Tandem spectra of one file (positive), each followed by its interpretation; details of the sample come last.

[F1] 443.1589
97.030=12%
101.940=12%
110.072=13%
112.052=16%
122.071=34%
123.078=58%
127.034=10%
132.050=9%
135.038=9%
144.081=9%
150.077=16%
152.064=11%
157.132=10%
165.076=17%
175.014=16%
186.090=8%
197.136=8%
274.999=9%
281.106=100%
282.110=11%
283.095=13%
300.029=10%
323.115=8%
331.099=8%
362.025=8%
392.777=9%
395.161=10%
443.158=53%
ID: Losses from the precursor: C6H10O5 to 281.106. By mass alone: 144.081 C10H10N+. RT = 203 s

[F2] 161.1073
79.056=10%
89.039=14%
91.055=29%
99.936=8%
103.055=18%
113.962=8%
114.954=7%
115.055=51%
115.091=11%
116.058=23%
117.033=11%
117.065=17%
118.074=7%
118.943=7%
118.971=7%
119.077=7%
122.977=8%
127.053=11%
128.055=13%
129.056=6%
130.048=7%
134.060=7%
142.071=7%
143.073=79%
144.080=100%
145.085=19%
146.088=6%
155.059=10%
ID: [M+H]+ of C10H12N2, probably Tryptamine, NCCc1c[nH]c2ccccc12. Estimated probability 0.79. RT = 204 s.
Peak assignments: 89.039: C7H5+ (loss of C3H8N2) | 91.055: C7H7+ (loss of C3H6N2) | 103.055: C8H7+ (loss of C2H6N2) | 115.055: C9H7+ (loss of CH6N2) | 143.073: C10H9N+• | 144.080: C10H10N+ (loss of NH3)
Chance of each structure for C10H12N2 [M+H]+: Tryptamine, NCCc1c[nH]c2ccccc12, p=0.79 | not listed, p=0.21

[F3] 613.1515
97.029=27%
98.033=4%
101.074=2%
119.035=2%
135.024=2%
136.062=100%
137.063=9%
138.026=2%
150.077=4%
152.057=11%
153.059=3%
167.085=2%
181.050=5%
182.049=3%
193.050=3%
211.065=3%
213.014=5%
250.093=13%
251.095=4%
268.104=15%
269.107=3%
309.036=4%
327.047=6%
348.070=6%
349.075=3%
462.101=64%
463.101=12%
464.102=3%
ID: Likely formula C20H25N10O11P ([M+H]+, ion C20H26N10O11P+). Class: Purine nucleotides. Estimated probability 0.97. RT = 210 s.
Peak assignments: 97.029: C5H5O2+ | 136.062: C5H6N5+ | 150.077: C6H8N5+
Chance of each structure for C20H25N10O11P [M+H]+: Nc1nc2c(ncn2C2OC(CO)C(O)C2OP(=O)(O)OCC2OC(n3cnc4c(N)ncnc43)C(O)C2O)c(=O)[nH]1, p=0.24 | Nc1nc2c(ncn2C2OC(COP(=O)(O)OC3C(CO)OC(n4cnc5c(N)ncnc54)C3O)C(O)C2O)c(=O)[nH]1, p=0.17 | Nc1nc2c(ncn2C2OC(CO)C(OP(=O)(O)OCC3OC(n4cnc5c(N)ncnc54)C(O)C3O)C2O)c(=O)[nH]1, p=0.07 | Nc1nc2c(ncn2C2OC(COP(=O)(O)OCC3OC(n4cnc5c(N)ncnc54)C(O)C3O)C(O)C2O)c(=O)[nH]1, p=0.03 | not listed, p=0.49

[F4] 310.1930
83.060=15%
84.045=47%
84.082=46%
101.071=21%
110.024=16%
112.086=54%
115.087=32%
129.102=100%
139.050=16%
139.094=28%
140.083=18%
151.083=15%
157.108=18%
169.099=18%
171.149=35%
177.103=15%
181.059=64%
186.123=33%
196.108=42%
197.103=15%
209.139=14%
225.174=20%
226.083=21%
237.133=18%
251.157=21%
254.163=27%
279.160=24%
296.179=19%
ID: By mass alone: 115.087 C5H11N2O+, 110.024 C5H4NO2+, 101.071 C4H9N2O+, 84.045 C4H6NO+, 83.060 C4H7N2+. RT = 222 s

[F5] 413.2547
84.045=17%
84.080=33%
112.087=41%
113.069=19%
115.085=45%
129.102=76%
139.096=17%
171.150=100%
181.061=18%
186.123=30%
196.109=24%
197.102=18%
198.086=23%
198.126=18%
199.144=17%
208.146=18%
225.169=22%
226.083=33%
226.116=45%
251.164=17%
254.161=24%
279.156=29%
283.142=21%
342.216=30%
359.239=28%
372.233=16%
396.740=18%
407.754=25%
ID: By mass alone: 115.085 C5H11N2O+, 84.080 C5H10N+, 84.045 C4H6NO+. RT = 222 s

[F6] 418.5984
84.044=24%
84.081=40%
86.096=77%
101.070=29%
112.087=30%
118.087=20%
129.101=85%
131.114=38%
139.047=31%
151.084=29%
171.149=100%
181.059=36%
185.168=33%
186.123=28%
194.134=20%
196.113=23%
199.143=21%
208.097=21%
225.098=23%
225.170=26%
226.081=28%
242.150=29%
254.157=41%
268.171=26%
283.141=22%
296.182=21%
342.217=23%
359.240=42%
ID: By mass alone: 118.087 C5H12NO2+, 101.070 C4H9N2O+, 86.096 C5H12N+, 84.081 C5H10N+, 84.044 C4H6NO+. RT = 235 s

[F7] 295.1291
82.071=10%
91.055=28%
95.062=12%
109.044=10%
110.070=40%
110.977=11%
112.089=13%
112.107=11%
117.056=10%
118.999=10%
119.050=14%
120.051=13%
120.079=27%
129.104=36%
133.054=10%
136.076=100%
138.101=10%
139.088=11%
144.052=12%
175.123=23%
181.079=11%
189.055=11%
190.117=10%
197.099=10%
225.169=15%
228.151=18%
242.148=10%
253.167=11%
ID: Best ion formula, uncertain: C14H19N2O5+. Estimated probability 0.55. RT = 236 s.
Peak assignments: 91.055: C7H7+ | 95.062: C5H7N2+ | 117.056: C8H7N+• | 119.050: C8H7O+ (loss of C6H12N2O4) | 136.076: C8H10NO+ (loss of C6H9NO4) | 139.088: C7H11N2O+ (loss of C7H8O4) | 175.123: C11H15N2+ (loss of C3H4O5) | 189.055: C11H9O3+ (loss of C3H10N2O2)

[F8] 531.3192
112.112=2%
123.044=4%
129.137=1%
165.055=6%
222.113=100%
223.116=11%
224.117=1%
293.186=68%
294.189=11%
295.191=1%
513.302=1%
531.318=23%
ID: [M+H]+ of C28H42N4O6, probably Kukoamine A, O=C(CCc1ccc(O)c(O)c1)NCCCNCCCCNCCCNC(=O)CCc1ccc(O)c(O)c1. Estimated probability 0.81. RT = 239 s.
Peak assignments: 165.055: C9H9O3+ | 222.113: C12H16NO3+ | 293.186: C16H25N2O3+ | 531.318: C28H43N4O6+ precursor
Chance of each structure for C28H42N4O6 [M+H]+: Kukoamine A, O=C(CCc1ccc(O)c(O)c1)NCCCNCCCCNCCCNC(=O)CCc1ccc(O)c(O)c1, p=0.81 | Kukoamine B, NCCCN(CCCCNCCCNC(=O)CCc1ccc(O)c(O)c1)C(=O)CCc1ccc(O)c(O)c1, p=0.14 | not listed, p=0.05

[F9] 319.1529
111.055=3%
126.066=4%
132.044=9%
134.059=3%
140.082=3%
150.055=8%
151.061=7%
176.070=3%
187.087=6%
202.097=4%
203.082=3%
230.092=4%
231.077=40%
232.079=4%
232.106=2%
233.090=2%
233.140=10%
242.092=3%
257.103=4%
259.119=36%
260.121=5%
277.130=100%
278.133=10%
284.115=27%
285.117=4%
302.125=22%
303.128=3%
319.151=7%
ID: Likely formula C14H18N6O3 ([M+H]+, ion C14H19N6O3+). This scan alone may not settle the call. Estimated probability 0.70. RT = 247 s.
Peak assignments: 132.044: C8H6NO+ (loss of C6H13N5O2) | 150.055: C8H8NO2+ (loss of C6H11N5O) | 151.061: C6H7N4O+ (loss of C8H12N2O2) | 187.087: C11H11N2O+ (loss of C3H8N4O2) | 230.092: C12H12N3O2+ (loss of C2H7N3O) | 231.077: C12H11N2O3+ (loss of C2H8N4) | 233.140: C12H17N4O+ (loss of C2H2N2O2) | 257.103: C13H13N4O2+ (loss of CH6N2O) | 259.119: C13H15N4O2+ (loss of CH4N2O) | 277.130: C13H17N4O3+ (loss of CH2N2) | 284.115: C14H14N5O2+ (loss of H2O + NH3) | 302.125: C14H16N5O3+ (loss of NH3) | 319.151: C14H19N6O3+ precursor

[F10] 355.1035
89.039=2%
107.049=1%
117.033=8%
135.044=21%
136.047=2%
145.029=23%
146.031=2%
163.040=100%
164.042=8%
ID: The ion is C16H19O9+. This scan alone may not settle the call. RT = 250 s

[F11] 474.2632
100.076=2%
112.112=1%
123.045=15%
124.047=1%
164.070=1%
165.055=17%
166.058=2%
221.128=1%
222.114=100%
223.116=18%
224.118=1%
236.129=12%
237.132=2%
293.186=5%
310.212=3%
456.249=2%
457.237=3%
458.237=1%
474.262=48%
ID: [M+H]+ of C25H35N3O6, probably Di-dihydrocaffeoyl spermidine, O=C(CCc1ccc(O)c(O)c1)NCCCCNCCCNC(=O)CCc1ccc(O)c(O)c1. Estimated probability 0.81. RT = 261 s.
Peak assignments: 123.045: C7H7O2+ | 165.055: C9H9O3+ | 222.114: C12H16NO3+ | 236.129: C13H18NO3+ | 293.186: C16H25N2O3+ (loss of C9H11NO3) | 474.262: C25H36N3O6+ precursor
Chance of each structure for C25H35N3O6 [M+H]+: Di-dihydrocaffeoyl spermidine, O=C(CCc1ccc(O)c(O)c1)NCCCCNCCCNC(=O)CCc1ccc(O)c(O)c1, p=0.81 | NCCCCN(CCCNC(=O)CCc1ccc(O)c(O)c1)C(=O)CCc1ccc(O)c(O)c1, p=0.06 | NCCCNCCCCN(C(=O)CCc1ccc(O)c(O)c1)C(=O)CCc1ccc(O)c(O)c1, p=0.03 | NCCCN(CCCCNC(=O)CCc1ccc(O)c(O)c1)C(=O)CCc1ccc(O)c(O)c1, p=0.03 | not listed, p=0.07

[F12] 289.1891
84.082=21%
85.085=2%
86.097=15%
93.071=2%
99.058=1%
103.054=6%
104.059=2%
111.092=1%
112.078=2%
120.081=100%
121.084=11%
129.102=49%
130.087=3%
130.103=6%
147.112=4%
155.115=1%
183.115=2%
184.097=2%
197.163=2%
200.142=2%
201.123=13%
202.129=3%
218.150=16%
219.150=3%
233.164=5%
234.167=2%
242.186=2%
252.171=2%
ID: Formula candidates: C17H25N2O2+ (62% of fragment height). By mass alone: 103.054 C8H7+, 86.097 C5H12N+, 84.082 C5H10N+. RT = 263 s

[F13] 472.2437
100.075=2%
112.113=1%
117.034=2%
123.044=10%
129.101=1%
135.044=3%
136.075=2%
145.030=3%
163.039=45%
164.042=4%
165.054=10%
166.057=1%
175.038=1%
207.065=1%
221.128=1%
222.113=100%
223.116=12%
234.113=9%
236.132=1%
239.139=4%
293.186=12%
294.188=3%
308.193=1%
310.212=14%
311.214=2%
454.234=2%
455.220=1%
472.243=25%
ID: Tentatively O=C(C=Cc1ccc(O)c(O)c1)NCCCCNCCCNC(=O)CCc1ccc(O)c(O)c1 (C25H33N3O6, [M+H]+). Estimated probability 0.61. RT = 272 s.
Peak assignments: 123.044: C7H7O2+ | 163.039: C9H7O3+ | 165.054: C9H9O3+ | 222.113: C12H16NO3+ | 234.113: C13H16NO3+ | 293.186: C16H25N2O3+ (loss of C9H9NO3) | 310.212: C16H28N3O3+ (loss of C9H6O3) | 472.243: C25H34N3O6+ precursor
Chance of each structure for C25H33N3O6 [M+H]+: O=C(C=Cc1ccc(O)c(O)c1)NCCCCNCCCNC(=O)CCc1ccc(O)c(O)c1, p=0.61 | not listed, p=0.39

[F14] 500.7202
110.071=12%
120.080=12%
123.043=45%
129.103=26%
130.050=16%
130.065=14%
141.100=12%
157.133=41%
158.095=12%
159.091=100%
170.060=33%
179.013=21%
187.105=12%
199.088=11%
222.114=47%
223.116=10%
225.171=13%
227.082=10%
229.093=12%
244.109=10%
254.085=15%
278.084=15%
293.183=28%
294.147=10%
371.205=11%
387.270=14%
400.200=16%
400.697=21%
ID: By mass alone: 130.050 C5H8NO3+. RT = 281 s

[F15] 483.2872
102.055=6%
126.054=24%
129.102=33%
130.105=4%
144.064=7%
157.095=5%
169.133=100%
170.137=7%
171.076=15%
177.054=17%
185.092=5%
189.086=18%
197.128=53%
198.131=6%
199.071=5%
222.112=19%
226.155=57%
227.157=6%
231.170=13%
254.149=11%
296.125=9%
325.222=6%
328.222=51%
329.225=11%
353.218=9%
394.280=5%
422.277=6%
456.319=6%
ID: Formula candidates: C25H43N2O5S+ (94% of fragment height). By mass alone: 102.055 C4H8NO2+. RT = 290 s

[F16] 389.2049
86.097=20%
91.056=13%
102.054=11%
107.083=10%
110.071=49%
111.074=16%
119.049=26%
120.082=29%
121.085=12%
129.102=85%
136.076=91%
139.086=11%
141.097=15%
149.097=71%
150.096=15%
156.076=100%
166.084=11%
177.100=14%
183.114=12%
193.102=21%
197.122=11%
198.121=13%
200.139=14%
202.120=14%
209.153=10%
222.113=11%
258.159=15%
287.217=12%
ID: By mass alone: 149.097 C10H13O+, 102.054 C4H8NO2+, 86.097 C5H12N+. RT = 292 s

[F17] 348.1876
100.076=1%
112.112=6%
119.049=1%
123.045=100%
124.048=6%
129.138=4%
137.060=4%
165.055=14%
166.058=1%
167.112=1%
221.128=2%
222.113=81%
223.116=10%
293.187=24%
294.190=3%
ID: By mass alone: 123.045 C7H7O2+, 112.112 C7H14N+. RT = 293 s

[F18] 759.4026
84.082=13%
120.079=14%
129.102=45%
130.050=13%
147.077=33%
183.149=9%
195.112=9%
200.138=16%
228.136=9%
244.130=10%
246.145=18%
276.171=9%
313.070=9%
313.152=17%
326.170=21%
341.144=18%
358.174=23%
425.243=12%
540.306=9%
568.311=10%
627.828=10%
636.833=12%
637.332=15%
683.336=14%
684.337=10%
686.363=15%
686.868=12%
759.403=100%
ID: By mass alone: 130.050 C5H8NO3+, 84.082 C5H10N+. RT = 294 s

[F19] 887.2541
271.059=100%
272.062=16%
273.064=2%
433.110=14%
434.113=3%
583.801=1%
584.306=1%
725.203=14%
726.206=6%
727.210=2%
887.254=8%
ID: Best ion formula, uncertain: C42H47O21+. This scan alone may not settle the call. Estimated probability 0.86. RT = 300 s.
Peak assignments: 271.059: C15H11O5+ | 433.110: C21H21O10+ | 725.203: C36H37O16+ (loss of C6H10O5) | 887.254: C42H47O21+ precursor
Chance of each structure for C42H47O21 [M]+: Pelargonidin 3-(4'''-p-coumarylrutinoside)-5-glucoside, CC1OC(OCC2OC(Oc3cc4c(OC5OC(CO)C(O)C(O)C5O)cc(O)cc4[o+]c3-c3ccc(O)cc3)C(O)C(O)C2O)C(O)C(O)C1OC(=O)C=Cc1ccc(O)cc1, p=0.26 | CC1OC(OCC2OC(Oc3cc4c(OC5OC(O)C(O)C(O)C5CO)cc(O)cc4[o+]c3-c3ccc(O)cc3)C(O)C(O)C2O)C(O)C(O)C1OC(=O)C=Cc1ccc(O)cc1, p=0.05 | not listed, p=0.69

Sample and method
Species: Solanum tuberosum
Acquired on: maXis Impact
Preparation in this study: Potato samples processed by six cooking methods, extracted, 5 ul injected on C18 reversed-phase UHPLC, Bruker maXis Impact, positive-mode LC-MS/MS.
Flesh color: White
Material: potato tuber
Treatment: Microwaved
Method: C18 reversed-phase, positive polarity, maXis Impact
Strain: Russet Burbank
Project: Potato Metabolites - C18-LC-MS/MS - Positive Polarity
Keywords: Potato metabolites
Repository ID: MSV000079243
